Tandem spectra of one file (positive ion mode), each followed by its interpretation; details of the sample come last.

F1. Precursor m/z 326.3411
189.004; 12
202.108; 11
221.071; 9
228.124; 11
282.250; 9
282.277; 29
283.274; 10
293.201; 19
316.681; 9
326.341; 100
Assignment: Tentative composition C21H44NO+. Elutes at 5.6 min.

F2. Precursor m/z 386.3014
97.101; 11 [C7H13+]
98.104; 10
113.070; 24 [C5H9N2O+]
159.077; 59 [C6H11N2O3+]
159.116; 11 [C12H15+]
176.105; 11
211.202; 11
227.138; 11 [C11H19N2O3+ (loss of C9H21NO)]
369.275; 100 [C20H37N2O4+ (loss of NH3)]
370.277; 30
Assignment: Likely formula C20H39N3O4 ([M+H]+, ion C20H40N3O4+). Class: Carboxylic acids and derivatives. Elutes at 5.6 min.
Candidates for C20H39N3O4 [M+H]+, with the chance of each: Citrulline-C14:0, CCCCCCCCCCCCCC(=O)NC(CCCNC(N)=O)C(=O)O (in silico): 11%; not listed: 89%

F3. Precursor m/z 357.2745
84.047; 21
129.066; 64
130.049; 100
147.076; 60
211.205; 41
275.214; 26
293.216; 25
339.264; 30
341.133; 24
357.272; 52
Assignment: Tentatively Gln-C14:0, CCCCCCCCCCCCCC(=O)NC(CCC(N)=O)C(=O)O or a related isomer (C19H36N2O4, [M+H]+). Elutes at 5.6 min.

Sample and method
Organism or sample type: Homo sapiens
Mass spectrometer: maXis
Sample metadata: material: skin swab, chest; method: reverse phase C18, positive ESI, Maxis Impact II; clinical group: healthy; time: Week 8
Title: Lululemon clothes study
